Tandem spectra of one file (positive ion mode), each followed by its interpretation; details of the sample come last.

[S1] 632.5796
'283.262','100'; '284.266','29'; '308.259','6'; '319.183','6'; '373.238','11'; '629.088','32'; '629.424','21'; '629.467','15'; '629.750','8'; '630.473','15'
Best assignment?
Best ion formula, uncertain: C37H78NO6+. Much of the strong signal is not assigned to this ion. Elutes at 11.2 min.

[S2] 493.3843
'223.128','6'; '269.135','46' C12H22NaO5+; '270.143','4'; '381.260','100' C20H38NaO5+ (C8H16 lost); '382.262','25'; '383.271','3'; '493.383','87' C28H54NaO5+ precursor
Best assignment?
Ion C28H54NaO5+, likely [M+Na]+ of C28H54O5; structure open. Elutes at 11.2 min.
Structure candidates for C28H54O5 [M+Na]+, most likely first: 2-ethylhexyl 6-[6-(2-ethylhexoxy)-6-oxohexoxy]hexanoate, CCCCC(CC)COC(=O)CCCCCOCCCCCC(=O)OCC(CC)CCCC 0.21 | CCCCC(CC)COC(=O)CC(OCC(CC)CCCC)C(=O)OCC(CC)CCCC (in silico) 0.03 | something else 0.76

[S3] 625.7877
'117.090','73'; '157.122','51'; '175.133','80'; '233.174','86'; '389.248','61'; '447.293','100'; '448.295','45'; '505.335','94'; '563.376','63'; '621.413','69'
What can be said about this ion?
Low-mass fragments fit 157.122 C9H17O2+. Elutes at 11.2 min.

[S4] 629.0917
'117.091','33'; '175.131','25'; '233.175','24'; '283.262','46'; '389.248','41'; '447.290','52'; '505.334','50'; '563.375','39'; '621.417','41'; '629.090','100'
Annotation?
Low-mass fragments fit 117.091 C6H13O2+. Elutes at 11.2 min.

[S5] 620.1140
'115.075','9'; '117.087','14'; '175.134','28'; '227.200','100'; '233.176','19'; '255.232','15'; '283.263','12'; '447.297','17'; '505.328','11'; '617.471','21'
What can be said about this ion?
No confident match or formula. Elutes at 11.3 min.

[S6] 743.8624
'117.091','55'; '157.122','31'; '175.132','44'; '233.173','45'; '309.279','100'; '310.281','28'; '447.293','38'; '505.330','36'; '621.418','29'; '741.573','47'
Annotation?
Low-mass fragments fit 157.122 C9H17O2+, 117.091 C6H13O2+. Elutes at 11.3 min.

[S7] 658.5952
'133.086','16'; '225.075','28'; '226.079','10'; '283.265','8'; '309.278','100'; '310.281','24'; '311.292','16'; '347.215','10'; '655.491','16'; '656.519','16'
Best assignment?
Candidate ion formulas, none certain: C39H80NO6+ 0.40. Low-mass fragments fit 133.086 C6H13O3+. Commonly read as 133.086 (polyethylene glycol unit), though other structures fit. Elutes at 11.3 min.

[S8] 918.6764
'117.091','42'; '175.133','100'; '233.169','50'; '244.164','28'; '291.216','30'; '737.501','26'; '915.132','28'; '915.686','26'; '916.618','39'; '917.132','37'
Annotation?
No confident match or formula. Elutes at 11.3 min.

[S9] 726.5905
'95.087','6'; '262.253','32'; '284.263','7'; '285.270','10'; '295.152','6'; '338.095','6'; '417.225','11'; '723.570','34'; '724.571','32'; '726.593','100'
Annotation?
Candidate ion formulas, none certain: C39H86NO6P2+ 0.17. Elutes at 11.3 min.

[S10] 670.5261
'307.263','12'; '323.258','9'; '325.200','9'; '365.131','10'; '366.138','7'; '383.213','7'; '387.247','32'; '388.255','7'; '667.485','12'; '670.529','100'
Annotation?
Unknown. Elutes at 11.3 min.

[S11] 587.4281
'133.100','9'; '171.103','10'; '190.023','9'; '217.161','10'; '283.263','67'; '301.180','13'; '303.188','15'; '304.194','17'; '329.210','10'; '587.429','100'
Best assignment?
Unassigned. Elutes at 11.3 min.

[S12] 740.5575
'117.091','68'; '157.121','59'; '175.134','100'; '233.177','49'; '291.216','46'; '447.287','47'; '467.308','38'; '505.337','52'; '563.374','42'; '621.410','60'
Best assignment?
Best ion formula, uncertain: C42H79NO7P+. This scan alone may not settle the call. Elutes at 11.3 min.

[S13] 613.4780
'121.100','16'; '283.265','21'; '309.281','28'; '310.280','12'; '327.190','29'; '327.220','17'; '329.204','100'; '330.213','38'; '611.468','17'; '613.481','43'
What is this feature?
Best ion formula, uncertain: C39H65O5+. This scan alone may not settle the call. Much of the strong signal is not assigned to this ion. Elutes at 11.3 min.

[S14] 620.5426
'175.134','4'; '211.095','5'; '227.199','100' C14H27O2+; '228.203','12'; '233.176','5'; '307.187','12'; '389.243','5'; '447.286','10'; '505.329','5'; '563.365','7'
What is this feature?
[M+NH4]+ of C35H70O7; a weak lead is CCCCCCCCCCCCCOCCOCCOCCOCCOCCOC(=O)CCCCCCCCCCC or something close to it. This scan alone may not settle the call. Elutes at 11.4 min.
Structure candidates for C35H70O7 [M+NH4]+, most likely first: CCCCCCCCCCCCCOCCOCCOCCOCCOCCOC(=O)CCCCCCCCCCC 0.52 | something else 0.48

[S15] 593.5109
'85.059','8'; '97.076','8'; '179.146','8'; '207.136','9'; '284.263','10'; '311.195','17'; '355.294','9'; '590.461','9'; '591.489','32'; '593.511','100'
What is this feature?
Best ion formula, uncertain: C35H70NaO5+. Another ion of the same compound would help confirm this. Elutes at 11.4 min.

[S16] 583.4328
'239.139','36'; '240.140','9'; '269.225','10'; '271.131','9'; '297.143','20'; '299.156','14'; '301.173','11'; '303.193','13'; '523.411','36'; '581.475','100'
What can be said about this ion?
Best ion formula, uncertain: C35H60NaO5+. Another ion of the same compound would help confirm this. Elutes at 11.4 min.

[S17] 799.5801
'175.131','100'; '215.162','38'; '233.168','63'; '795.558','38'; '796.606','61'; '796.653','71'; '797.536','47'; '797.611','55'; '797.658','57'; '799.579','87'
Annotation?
Unknown. Elutes at 11.4 min.

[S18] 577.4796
'64.885','7'; '165.089','6'; '227.200','100' C14H27O2+; '228.203','11'; '261.103','7'; '337.101','16'; '338.108','7'; '365.133','11'; '575.465','26'; '577.472','48'
Identity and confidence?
Best ion formula, uncertain: C36H65O5+. This spectrum alone may not be enough to confirm it. Elutes at 11.4 min.

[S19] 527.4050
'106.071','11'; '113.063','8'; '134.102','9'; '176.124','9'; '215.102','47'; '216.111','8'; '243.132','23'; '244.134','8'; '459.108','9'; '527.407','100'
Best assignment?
Best ion formula, uncertain: C29H55N2O6+. This scan alone may not settle the call. Elutes at 11.5 min.

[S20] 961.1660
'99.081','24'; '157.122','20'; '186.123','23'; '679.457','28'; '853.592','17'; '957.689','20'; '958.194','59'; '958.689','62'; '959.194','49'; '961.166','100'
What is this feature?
Low-mass fragments fit 99.081 C6H11O+. Elutes at 11.5 min.

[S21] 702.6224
'226.948','4'; '239.143','4'; '309.277','100' C20H37O2+; '310.283','23'; '311.292','13' C20H39O2+; '312.298','6'; '365.132','8'; '443.360','5'; '699.520','5'; '700.545','3'
What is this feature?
Best ion formula, uncertain: C41H84NO7+. Elutes at 11.5 min.

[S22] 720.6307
'95.085','11' C7H11+; '227.199','26' C14H27O2+; '273.225','11'; '283.262','100' C18H35O2+; '284.264','22'; '303.974','13'; '310.273','12' C19H36NO2+; '325.270','27'; '337.107','12'; '717.591','15'
What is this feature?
[M+NH4]+ of C41H82O8; a weak lead is CCCCCCCCCCCCCCCC(=O)OCCOCCOCCOCCOCCOCCOCCCCCCCCCCCCC or something close to it. This scan alone may not settle the call. Elutes at 11.6 min.
Structure candidates for C41H82O8 [M+NH4]+, most likely first: CCCCCCCCCCCCCCCC(=O)OCCOCCOCCOCCOCCOCCOCCCCCCCCCCCCC 0.57 | something else 0.43

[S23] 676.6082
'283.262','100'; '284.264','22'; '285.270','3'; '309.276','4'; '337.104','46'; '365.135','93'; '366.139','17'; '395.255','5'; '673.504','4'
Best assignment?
[M+NH4]+ of C39H78O7; probably CCCCCCCCCCCCCCCC(=O)OCCOCCOCCOCCOCCOCCCCCCCCCCCCC or a near isomer. Elutes at 11.6 min.

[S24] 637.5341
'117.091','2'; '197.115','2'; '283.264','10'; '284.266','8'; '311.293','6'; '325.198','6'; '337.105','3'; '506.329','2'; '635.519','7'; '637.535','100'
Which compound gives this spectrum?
The ion is C37H74NaO6+. Another ion of the same compound would help confirm this. Elutes at 11.6 min.

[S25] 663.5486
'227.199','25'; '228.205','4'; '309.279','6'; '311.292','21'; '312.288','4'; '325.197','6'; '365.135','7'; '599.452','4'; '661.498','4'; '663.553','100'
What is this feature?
Not annotated. Elutes at 11.6 min.

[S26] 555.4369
'81.114','9'; '119.084','11' C9H11+; '133.102','10'; '243.135','100' C14H20NaO2+; '244.140','11'; '257.151','9' C15H22NaO2+; '282.276','13'; '552.635','9'; '553.470','15'; '555.439','61' C34H60NaO4+ precursor
Best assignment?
Best ion formula, uncertain: C34H60NaO4+. Elutes at 11.6 min.
Structure candidates for C34H60O4 [M+Na]+, most likely first: CCC=CCC=CCC=CCCCCCCCC(=O)OC(CCCCCCCCCCCCCC)C(=O)O 0.04 | CCC=CCC=CCC=CCCCCCCCCCC(=O)OC(CCCCCCCCCCCC)C(=O)O 0.04 | CCCCCC=CCC=CCC=CCCCCCCC(=O)OC(CCCCCCCCCCCC)C(=O)O 0.04 | something else 0.88

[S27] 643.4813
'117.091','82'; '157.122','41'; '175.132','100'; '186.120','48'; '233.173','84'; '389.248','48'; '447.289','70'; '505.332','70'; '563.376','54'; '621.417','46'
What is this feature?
Low-mass fragments fit 157.122 C9H17O2+, 117.091 C6H13O2+. Elutes at 11.6 min.

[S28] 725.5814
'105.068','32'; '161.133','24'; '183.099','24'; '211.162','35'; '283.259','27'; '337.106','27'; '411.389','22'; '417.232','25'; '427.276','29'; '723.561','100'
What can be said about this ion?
Low-mass fragments fit 161.133 C12H17+. Elutes at 11.7 min.

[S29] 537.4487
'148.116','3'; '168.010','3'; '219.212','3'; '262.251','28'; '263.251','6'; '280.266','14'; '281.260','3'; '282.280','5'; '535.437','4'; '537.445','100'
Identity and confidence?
Best ion formula, uncertain: C31H62NaO5+. Another ion of the same compound would help confirm this. Elutes at 11.7 min.

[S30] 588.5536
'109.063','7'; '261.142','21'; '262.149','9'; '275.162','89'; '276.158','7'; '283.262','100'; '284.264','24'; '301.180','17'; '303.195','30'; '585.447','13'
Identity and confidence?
Ion C35H74NO5+, likely [M+NH4]+ of C35H70O5; structure open. Elutes at 11.7 min.

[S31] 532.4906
'158.963','5'; '163.152','4'; '226.951','4'; '227.200','100' C14H27O2+; '228.204','19'; '229.203','4'; '245.158','4'; '262.252','13' C18H32N+; '325.193','6'; '485.250','4'
Annotation?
Ion C31H66NO5+, likely [M+NH4]+ of C31H62O5; structure open. This scan alone may not settle the call. Elutes at 11.7 min.
Structure candidates for C31H62O5 [M+NH4]+, most likely first: 2-[2-(2-tridecoxyethoxy)ethoxy]ethyl dodecanoate, CCCCCCCCCCCCCOCCOCCOCCOC(=O)CCCCCCCCCCC 0.44 | something else 0.56

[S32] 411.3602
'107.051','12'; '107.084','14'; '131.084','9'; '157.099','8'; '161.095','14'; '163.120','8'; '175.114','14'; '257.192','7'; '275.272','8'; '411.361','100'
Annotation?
Best ion formula, uncertain: C29H47O+. Elutes at 11.7 min.

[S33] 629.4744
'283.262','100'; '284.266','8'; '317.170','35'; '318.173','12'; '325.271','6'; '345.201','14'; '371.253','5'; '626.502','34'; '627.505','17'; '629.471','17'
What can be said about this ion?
Best ion formula, uncertain: C39H65O6+. This scan alone may not settle the call. Elutes at 11.7 min.

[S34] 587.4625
'261.149','9' C16H21O3+; '275.160','54'; '276.164','9'; '283.262','100' C18H35O2+; '284.267','8'; '301.176','13'; '303.194','36' C19H27O3+; '584.500','7'; '585.451','7'; '587.456','15'
Which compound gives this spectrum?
The ion is C37H63O5+. This scan alone may not settle the call. Elutes at 11.7 min.

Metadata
Organism: Homo sapiens
Acquired on: maXis
Study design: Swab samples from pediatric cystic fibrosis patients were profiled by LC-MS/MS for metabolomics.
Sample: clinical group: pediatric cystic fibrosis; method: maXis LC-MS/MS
Study: Pediatric CF samples
Tags: Cystic fibrosis, pediatric
